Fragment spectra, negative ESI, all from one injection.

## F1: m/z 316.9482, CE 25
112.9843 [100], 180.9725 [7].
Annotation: Reads as inorganic or metal-containing ion. (p = 0.65). Retention 985 s.

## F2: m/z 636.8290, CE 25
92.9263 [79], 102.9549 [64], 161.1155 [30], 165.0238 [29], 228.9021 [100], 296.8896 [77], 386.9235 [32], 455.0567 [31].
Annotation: Reads as inorganic or metal-containing ion. (p = 0.80). Retention 984 s.

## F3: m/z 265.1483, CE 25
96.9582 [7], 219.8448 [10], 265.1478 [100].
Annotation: Reads as inorganic or metal-containing ion. This scan alone may not settle the call. (p = 0.78). Retention 984 s.

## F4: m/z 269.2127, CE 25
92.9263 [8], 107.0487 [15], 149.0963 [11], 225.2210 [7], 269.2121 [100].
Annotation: Best ion formula, uncertain: C16H29O3-. This scan alone may not settle the call. The spectrum may be mixed. Retention 987 s.

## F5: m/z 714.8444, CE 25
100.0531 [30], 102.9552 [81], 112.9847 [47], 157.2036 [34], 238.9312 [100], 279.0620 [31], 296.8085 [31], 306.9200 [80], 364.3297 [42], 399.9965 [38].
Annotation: Reads as salt cluster ion (C10H10O20ClNa10-). (p = 0.67). Retention 984 s.

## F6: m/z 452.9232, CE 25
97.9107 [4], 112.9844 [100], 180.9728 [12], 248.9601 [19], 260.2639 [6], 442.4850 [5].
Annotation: Reads as inorganic or metal-containing ion. (p = 0.80). Retention 985 s.

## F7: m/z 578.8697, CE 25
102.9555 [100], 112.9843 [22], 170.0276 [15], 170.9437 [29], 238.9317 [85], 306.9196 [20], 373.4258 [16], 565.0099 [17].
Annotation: Reads as inorganic or metal-containing ion. (p = 0.80). Retention 983 s.

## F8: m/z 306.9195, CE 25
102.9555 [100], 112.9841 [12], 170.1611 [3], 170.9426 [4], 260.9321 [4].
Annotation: Reads as inorganic or metal-containing ion. (p = 0.80). Retention 985 s.

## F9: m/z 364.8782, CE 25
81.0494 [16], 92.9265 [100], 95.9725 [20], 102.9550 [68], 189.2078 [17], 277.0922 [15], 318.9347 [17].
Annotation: Reads as inorganic or metal-containing ion. (p = 0.65). Retention 984 s.

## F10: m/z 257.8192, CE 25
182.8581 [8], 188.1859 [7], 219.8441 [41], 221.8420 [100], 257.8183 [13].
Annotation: Reads as inorganic or metal-containing ion. (p = 0.65). Retention 986 s.

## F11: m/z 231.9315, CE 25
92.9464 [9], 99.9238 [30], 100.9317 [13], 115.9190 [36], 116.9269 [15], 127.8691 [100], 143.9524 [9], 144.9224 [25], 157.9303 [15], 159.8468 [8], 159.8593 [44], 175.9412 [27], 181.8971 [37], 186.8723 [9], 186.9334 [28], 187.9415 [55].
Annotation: Reads as inorganic or metal-containing ion. (p = 0.80). Retention 984 s.

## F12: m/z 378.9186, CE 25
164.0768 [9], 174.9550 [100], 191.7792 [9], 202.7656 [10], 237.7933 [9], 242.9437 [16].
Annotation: Reads as inorganic or metal-containing ion. (p = 0.65). Retention 983 s.

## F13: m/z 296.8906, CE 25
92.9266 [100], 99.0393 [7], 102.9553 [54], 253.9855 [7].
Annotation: Reads as salt cluster ion (C3H3O6Cl2Na4-). This scan alone may not settle the call. (p = 0.92). Retention 987 s.

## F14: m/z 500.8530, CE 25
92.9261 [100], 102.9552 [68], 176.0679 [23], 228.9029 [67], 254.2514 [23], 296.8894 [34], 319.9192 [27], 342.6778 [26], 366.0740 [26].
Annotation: Reads as inorganic or metal-containing ion. (p = 0.80). Retention 983 s.

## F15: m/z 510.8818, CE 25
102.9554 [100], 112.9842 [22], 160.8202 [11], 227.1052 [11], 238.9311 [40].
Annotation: Reads as inorganic or metal-containing ion. (p = 0.80). Retention 985 s.

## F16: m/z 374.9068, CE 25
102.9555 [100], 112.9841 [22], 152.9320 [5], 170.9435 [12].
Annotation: Reads as salt cluster ion (C5H5O10ClNa5-). (p = 0.97). Retention 987 s.

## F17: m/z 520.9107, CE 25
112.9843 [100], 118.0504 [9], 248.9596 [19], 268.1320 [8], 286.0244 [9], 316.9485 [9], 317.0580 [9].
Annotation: Reads as inorganic or metal-containing ion. (p = 0.80). Retention 983 s.

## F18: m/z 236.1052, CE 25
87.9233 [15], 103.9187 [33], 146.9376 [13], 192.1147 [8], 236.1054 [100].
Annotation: Reads as inorganic or metal-containing ion. (p = 0.80) The spectrum may be mixed. Retention 982 s.

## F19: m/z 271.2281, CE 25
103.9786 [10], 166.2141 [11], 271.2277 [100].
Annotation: Ion formula C16H31O3-; adduct and structure open. This scan alone may not settle the call. Retention 988 s.

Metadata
Organism: Homo sapiens
Mass spectrometer: Thermo Q Exactive Orbitrap
Sample: blank or medium control
Study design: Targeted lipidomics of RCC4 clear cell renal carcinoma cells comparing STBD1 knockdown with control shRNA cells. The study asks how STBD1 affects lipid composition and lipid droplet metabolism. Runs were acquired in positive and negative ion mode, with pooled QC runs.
This injection: material: renal cancer cells; strain: RCC4; medium: DMEM with 10% fetal bovine serum; genotype: control shRNA (shNC); method: negative ion mode; extract: methanol-chloroform lipid extraction
Dataset: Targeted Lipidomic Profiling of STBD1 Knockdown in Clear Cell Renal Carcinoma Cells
